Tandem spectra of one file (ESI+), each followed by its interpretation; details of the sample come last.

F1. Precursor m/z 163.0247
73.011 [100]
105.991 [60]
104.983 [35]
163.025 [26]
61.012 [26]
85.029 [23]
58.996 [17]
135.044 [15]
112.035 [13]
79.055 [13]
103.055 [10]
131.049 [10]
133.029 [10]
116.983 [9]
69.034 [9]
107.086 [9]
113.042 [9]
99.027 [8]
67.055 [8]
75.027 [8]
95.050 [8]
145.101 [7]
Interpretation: Ion C6H11OS2+, likely [M+H]+ of C6H10OS2; structure open. Estimated probability 0.76. CE 27.5.
Peak assignments: 163.025 C6H11OS2+ (precursor); 116.983 C4H5S2+ loss of C2H6O; 113.042 C6H9S+ loss of H2OS; 104.983 C3H5S2+ loss of C3H6O; 99.027 C5H7S+ loss of CH4OS; 95.050 C6H7O+ loss of H4S2; 79.055 C6H7+ loss of H4OS2; 75.027 C3H7S+ loss of C3H4OS; 73.011 C3H5S+ loss of C3H6OS; 69.034 C4H5O+ loss of C2H6S2; 67.055 C5H7+ loss of CH4OS2; 61.012 C2H5S+; 58.996 C2H3S+
Structure candidates for C6H10OS2 [M+H]+, most likely first: thiosulfinate, CC=CS[S+]([O-])C=CC (13%); C=CCOS(=S)C=CC (3%); something else (84%)

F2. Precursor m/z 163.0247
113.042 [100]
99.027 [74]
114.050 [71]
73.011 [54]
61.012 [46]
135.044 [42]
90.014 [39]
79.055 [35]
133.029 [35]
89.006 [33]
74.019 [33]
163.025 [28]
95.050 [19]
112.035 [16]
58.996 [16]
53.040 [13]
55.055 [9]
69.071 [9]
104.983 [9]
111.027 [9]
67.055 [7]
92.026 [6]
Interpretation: Best ion formula, uncertain: C6H11OS2+. Estimated probability 0.59. CE 27.5.
Peak assignments: 163.025 C6H11OS2+ (precursor); 113.042 C6H9S+ loss of H2OS; 111.027 C6H7S+ loss of H4OS; 104.983 C3H5S2+ loss of C3H6O; 99.027 C5H7S+ loss of CH4OS; 95.050 C6H7O+ loss of H4S2; 89.006 C3H5OS+ loss of C3H6S; 79.055 C6H7+ loss of H4OS2; 73.011 C3H5S+ loss of C3H6OS; 69.071 C5H9+ loss of CH2OS2; 67.055 C5H7+ loss of CH4OS2; 61.012 C2H5S+; 58.996 C2H3S+; 55.055 C4H7+; 53.040 C4H5+
Structure candidates for C6H10OS2 [M+H]+, most likely first: thiosulfinate, CC=CS[S+]([O-])C=CC (19%); something else (81%)

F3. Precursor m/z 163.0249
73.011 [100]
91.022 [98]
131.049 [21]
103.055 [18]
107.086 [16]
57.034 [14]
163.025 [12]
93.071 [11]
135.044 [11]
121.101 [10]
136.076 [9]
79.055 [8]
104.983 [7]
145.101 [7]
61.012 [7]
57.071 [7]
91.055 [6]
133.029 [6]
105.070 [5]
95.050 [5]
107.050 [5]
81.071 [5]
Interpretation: Ion C6H11OS2+, likely [M+H]+ of C6H10OS2; structure open. Estimated probability 0.76. CE 27.5.
Peak assignments: 163.025 C6H11OS2+ (precursor); 104.983 C3H5S2+ loss of C3H6O; 95.050 C6H7O+ loss of H4S2; 91.022 C3H7OS+ loss of C3H4S; 81.071 C6H9+ loss of H2OS2; 79.055 C6H7+ loss of H4OS2; 73.011 C3H5S+ loss of C3H6OS; 61.012 C2H5S+; 57.071 C4H9+; 57.034 C3H5O+
Structure candidates for C6H10OS2 [M+H]+, most likely first: thiosulfinate, CC=CS[S+]([O-])C=CC (13%); C=CCOS(=S)C=CC (3%); something else (84%)

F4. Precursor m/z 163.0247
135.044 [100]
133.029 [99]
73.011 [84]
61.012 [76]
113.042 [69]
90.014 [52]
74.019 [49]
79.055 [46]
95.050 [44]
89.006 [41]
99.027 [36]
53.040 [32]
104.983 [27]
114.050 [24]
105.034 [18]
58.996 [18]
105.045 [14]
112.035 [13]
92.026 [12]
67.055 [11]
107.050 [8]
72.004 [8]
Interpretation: Best ion formula, uncertain: C6H11OS2+. Estimated probability 0.59. CE 27.5.
Peak assignments: 113.042 C6H9S+ loss of H2OS; 104.983 C3H5S2+ loss of C3H6O; 99.027 C5H7S+ loss of CH4OS; 95.050 C6H7O+ loss of H4S2; 89.006 C3H5OS+ loss of C3H6S; 79.055 C6H7+ loss of H4OS2; 73.011 C3H5S+ loss of C3H6OS; 67.055 C5H7+ loss of CH4OS2; 61.012 C2H5S+; 58.996 C2H3S+; 53.040 C4H5+
Structure candidates for C6H10OS2 [M+H]+, most likely first: thiosulfinate, CC=CS[S+]([O-])C=CC (18%); something else (82%)

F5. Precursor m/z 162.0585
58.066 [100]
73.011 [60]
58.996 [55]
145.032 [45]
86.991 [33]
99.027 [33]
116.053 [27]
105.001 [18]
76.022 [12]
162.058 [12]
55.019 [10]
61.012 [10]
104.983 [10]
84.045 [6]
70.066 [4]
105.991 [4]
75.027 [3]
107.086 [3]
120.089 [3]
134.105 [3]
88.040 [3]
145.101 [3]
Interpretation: Ion C6H12NO2S+, likely [M+H]+ of C6H11NO2S; structure open. Estimated probability 0.90. CE 27.5.
Peak assignments: 162.058 C6H12NO2S+ (precursor); 145.032 C6H9O2S+ loss of NH3; 116.053 C5H10NS+ loss of CH2O2; 105.001 C3H5O2S+ loss of C3H7N; 99.027 C5H7S+ loss of CH5NO2; 86.991 C3H3OS+ loss of C3H9NO; 84.045 C4H6NO+ loss of C2H6OS; 76.022 C2H6NS+ loss of C4H6O2; 73.011 C3H5S+ loss of C3H7NO2; 70.066 C4H8N+ loss of C2H4O2S; 61.012 C2H5S+; 58.996 C2H3S+; 58.066 C3H8N+; 55.019 C3H3O+
Structure candidates for C6H11NO2S [M+H]+, most likely first: CC1(C)NC(C(=O)O)CS1 (36%); 2-ethyl-1,3-thiazolidine-4-carboxylic acid, CCC1NC(C(=O)O)CS1 (16%); something else (48%)

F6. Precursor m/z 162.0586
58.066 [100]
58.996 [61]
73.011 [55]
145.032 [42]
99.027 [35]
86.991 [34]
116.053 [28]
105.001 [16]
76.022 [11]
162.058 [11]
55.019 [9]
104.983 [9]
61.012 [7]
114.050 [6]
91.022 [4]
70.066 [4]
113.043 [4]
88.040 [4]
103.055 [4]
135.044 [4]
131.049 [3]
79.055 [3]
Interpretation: Ion C6H12NO2S+, likely [M+H]+ of C6H11NO2S; structure open. Class: Carboxylic acids and derivatives. Estimated probability 0.90. CE 27.5.
Peak assignments: 162.058 C6H12NO2S+ (precursor); 145.032 C6H9O2S+ loss of NH3; 116.053 C5H10NS+ loss of CH2O2; 105.001 C3H5O2S+ loss of C3H7N; 99.027 C5H7S+ loss of CH5NO2; 91.022 C3H7OS+ loss of C3H5NO; 86.991 C3H3OS+ loss of C3H9NO; 76.022 C2H6NS+ loss of C4H6O2; 73.011 C3H5S+ loss of C3H7NO2; 70.066 C4H8N+ loss of C2H4O2S; 61.012 C2H5S+; 58.996 C2H3S+; 58.066 C3H8N+; 55.019 C3H3O+
Structure candidates for C6H11NO2S [M+H]+, most likely first: CC1(C)NC(C(=O)O)CS1 (36%); 2-ethyl-1,3-thiazolidine-4-carboxylic acid, CCC1NC(C(=O)O)CS1 (16%); something else (48%)

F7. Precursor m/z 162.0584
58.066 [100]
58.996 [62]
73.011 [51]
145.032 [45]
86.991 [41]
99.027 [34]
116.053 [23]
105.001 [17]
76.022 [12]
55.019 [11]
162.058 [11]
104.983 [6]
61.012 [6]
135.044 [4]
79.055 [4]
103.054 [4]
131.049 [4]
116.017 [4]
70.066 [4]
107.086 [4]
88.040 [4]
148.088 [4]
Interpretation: Ion C6H12NO2S+, likely [M+H]+ of C6H11NO2S; structure open. Estimated probability 0.90. CE 27.5.
Peak assignments: 162.058 C6H12NO2S+ (precursor); 145.032 C6H9O2S+ loss of NH3; 116.053 C5H10NS+ loss of CH2O2; 105.001 C3H5O2S+ loss of C3H7N; 99.027 C5H7S+ loss of CH5NO2; 86.991 C3H3OS+ loss of C3H9NO; 79.055 C6H7+ loss of H5NO2S; 76.022 C2H6NS+ loss of C4H6O2; 73.011 C3H5S+ loss of C3H7NO2; 61.012 C2H5S+; 58.996 C2H3S+; 58.066 C3H8N+; 55.019 C3H3O+
Structure candidates for C6H11NO2S [M+H]+, most likely first: CC1(C)NC(C(=O)O)CS1 (36%); 2-ethyl-1,3-thiazolidine-4-carboxylic acid, CCC1NC(C(=O)O)CS1 (16%); something else (48%)

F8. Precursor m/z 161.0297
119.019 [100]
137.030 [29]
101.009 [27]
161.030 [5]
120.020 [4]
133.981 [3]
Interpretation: Probably not a sample metabolite as such: magnesium adduct ion, MgC4H9O5+. Estimated probability 0.83. CE 27.5.

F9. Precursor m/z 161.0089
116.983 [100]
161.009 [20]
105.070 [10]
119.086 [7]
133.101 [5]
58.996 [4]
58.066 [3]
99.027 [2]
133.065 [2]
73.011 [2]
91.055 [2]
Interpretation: Best ion formula, uncertain: C6H9OS2+. Estimated probability 0.63. CE 27.5.
Peak assignments: 161.009 C6H9OS2+ (precursor); 116.983 C4H5S2+ loss of C2H4O; 58.996 C2H3S+

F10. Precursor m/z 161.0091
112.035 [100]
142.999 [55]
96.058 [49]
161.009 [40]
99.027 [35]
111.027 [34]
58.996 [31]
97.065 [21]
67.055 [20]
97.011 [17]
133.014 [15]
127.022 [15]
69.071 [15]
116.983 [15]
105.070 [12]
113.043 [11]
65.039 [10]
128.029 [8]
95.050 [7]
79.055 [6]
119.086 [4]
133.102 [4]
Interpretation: Best ion formula, uncertain: C6H9OS2+. Estimated probability 0.70. CE 27.5.
Peak assignments: 161.009 C6H9OS2+ (precursor); 142.999 C6H7S2+ loss of H2O; 133.014 C5H9S2+ loss of CO; 127.022 C6H7OS+ loss of H2S; 116.983 C4H5S2+ loss of C2H4O; 113.043 C6H9S+ loss of OS; 111.027 C6H7S+ loss of H2OS; 99.027 C5H7S+ loss of CH2OS; 97.065 C6H9O+ loss of S2; 97.011 C5H5S+ loss of CH4OS; 95.050 C6H7O+ loss of H2S2; 79.055 C6H7+ loss of H2OS2; 69.071 C5H9+ loss of COS2; 67.055 C5H7+ loss of CH2OS2; 65.039 C5H5+ loss of CH4OS2; 58.996 C2H3S+
Structure candidates for C6H8OS2 [M+H]+, most likely first: 3,6-dimethyldithiine 1-oxide, CC1=CC=C(C)S(=O)S1 (19%); 6-ethenyl-3,6-dihydrodithiine 1-oxide, C=CC1C=CCS[S+]1[O-] (6%); something else (75%)

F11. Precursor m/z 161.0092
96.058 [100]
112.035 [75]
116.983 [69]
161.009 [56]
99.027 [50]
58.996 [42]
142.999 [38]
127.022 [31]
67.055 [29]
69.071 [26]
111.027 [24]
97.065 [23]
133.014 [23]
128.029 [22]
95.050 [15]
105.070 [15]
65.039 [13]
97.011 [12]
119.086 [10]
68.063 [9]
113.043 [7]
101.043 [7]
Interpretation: Best ion formula, uncertain: C6H9OS2+. Estimated probability 0.70. CE 27.5.
Peak assignments: 161.009 C6H9OS2+ (precursor); 142.999 C6H7S2+ loss of H2O; 133.014 C5H9S2+ loss of CO; 127.022 C6H7OS+ loss of H2S; 116.983 C4H5S2+ loss of C2H4O; 113.043 C6H9S+ loss of OS; 111.027 C6H7S+ loss of H2OS; 101.043 C5H9S+ loss of COS; 99.027 C5H7S+ loss of CH2OS; 97.065 C6H9O+ loss of S2; 97.011 C5H5S+ loss of CH4OS; 95.050 C6H7O+ loss of H2S2; 69.071 C5H9+ loss of COS2; 67.055 C5H7+ loss of CH2OS2; 65.039 C5H5+ loss of CH4OS2; 58.996 C2H3S+
Structure candidates for C6H8OS2 [M+H]+, most likely first: 3,6-dimethyldithiine 1-oxide, CC1=CC=C(C)S(=O)S1 (19%); 6-ethenyl-3,6-dihydrodithiine 1-oxide, C=CC1C=CCS[S+]1[O-] (6%); something else (75%)

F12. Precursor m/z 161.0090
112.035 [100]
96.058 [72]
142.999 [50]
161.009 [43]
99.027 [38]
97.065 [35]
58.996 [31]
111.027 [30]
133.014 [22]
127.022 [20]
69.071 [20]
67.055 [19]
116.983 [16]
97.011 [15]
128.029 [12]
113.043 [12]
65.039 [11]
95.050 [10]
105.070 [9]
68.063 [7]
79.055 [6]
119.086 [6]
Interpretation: Best ion formula, uncertain: C6H9OS2+. Estimated probability 0.70. CE 27.5.
Peak assignments: 161.009 C6H9OS2+ (precursor); 142.999 C6H7S2+ loss of H2O; 133.014 C5H9S2+ loss of CO; 127.022 C6H7OS+ loss of H2S; 116.983 C4H5S2+ loss of C2H4O; 113.043 C6H9S+ loss of OS; 111.027 C6H7S+ loss of H2OS; 99.027 C5H7S+ loss of CH2OS; 97.065 C6H9O+ loss of S2; 97.011 C5H5S+ loss of CH4OS; 95.050 C6H7O+ loss of H2S2; 79.055 C6H7+ loss of H2OS2; 69.071 C5H9+ loss of COS2; 67.055 C5H7+ loss of CH2OS2; 65.039 C5H5+ loss of CH4OS2; 58.996 C2H3S+
Structure candidates for C6H8OS2 [M+H]+, most likely first: 3,6-dimethyldithiine 1-oxide, CC1=CC=C(C)S(=O)S1 (19%); 6-ethenyl-3,6-dihydrodithiine 1-oxide, C=CC1C=CCS[S+]1[O-] (6%); something else (75%)

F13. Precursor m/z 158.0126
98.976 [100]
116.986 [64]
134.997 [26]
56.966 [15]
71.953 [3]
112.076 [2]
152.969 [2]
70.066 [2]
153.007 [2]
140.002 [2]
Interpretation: Probably not a sample metabolite as such: calcium adduct ion, CaC4H8NO3+. Estimated probability 0.91. CE 27.5.

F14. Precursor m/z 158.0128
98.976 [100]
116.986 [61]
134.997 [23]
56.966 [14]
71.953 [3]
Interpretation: Probably not a sample metabolite as such: calcium adduct ion, CaC4H8NO3+. Estimated probability 0.91. CE 27.5.

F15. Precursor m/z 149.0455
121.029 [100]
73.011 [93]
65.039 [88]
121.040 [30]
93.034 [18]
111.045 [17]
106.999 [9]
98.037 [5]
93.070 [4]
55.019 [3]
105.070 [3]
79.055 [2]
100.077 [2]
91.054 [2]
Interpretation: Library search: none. No formula scored well. Low-mass fragments fit 111.045 C6H7O2+. CE 27.5.

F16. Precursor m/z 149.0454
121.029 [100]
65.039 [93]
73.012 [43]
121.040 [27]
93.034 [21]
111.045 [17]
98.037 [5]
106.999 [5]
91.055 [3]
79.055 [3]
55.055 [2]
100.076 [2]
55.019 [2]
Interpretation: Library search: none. No formula scored well. Low-mass fragments fit 111.045 C6H7O2+. CE 27.5.

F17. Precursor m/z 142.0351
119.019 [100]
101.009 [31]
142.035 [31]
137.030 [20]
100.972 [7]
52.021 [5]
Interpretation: Probably not a sample metabolite as such: magnesium adduct ion, MgC4H8NO3+. Estimated probability 0.95. CE 27.5.

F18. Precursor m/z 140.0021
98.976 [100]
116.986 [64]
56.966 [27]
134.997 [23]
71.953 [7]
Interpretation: Likely inorganic or metal-containing ion. Estimated probability 0.80. CE 27.5.

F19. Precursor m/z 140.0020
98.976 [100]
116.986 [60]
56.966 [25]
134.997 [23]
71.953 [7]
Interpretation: Likely inorganic or metal-containing ion. Estimated probability 0.80. CE 27.5.

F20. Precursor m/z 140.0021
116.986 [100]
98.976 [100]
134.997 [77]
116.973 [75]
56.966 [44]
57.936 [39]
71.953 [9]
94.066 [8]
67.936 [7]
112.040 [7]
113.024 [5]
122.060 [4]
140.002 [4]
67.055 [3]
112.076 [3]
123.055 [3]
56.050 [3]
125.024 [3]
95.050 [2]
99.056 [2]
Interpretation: Likely inorganic or metal-containing ion. Estimated probability 0.80. CE 27.5.

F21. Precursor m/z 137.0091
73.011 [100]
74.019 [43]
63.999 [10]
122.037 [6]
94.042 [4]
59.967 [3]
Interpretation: Ion C4H9OS2+, likely [M+H]+ of C4H8OS2; structure open. Estimated probability 0.76. CE 27.5.
Peak assignments: 73.011 C3H5S+ loss of CH4OS
Structure candidates for C4H8OS2 [M+H]+, most likely first: S-1-Propenyl methanesulfinothioate, CC=CS[S+](C)[O-] (13%); CC=CS(=S)OC (8%); S-Methyl 2-propene-1-sulfinothioate, C=CC[S+]([O-])SC (7%); something else (72%)

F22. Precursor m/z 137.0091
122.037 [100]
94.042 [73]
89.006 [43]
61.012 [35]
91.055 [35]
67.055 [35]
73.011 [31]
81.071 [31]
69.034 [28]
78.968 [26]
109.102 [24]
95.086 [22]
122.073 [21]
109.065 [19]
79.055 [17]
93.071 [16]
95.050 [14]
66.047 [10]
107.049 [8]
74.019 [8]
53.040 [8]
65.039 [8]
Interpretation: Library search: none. No formula scored well. Losses from the precursor: CH4S to 89.006. CE 27.5.

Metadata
Organism listed for the study: Allium macrostemon
MS platform: Q Exactive
Study: Reference metabolome of Allium macrostemon, several tissues, redundant spectra removed
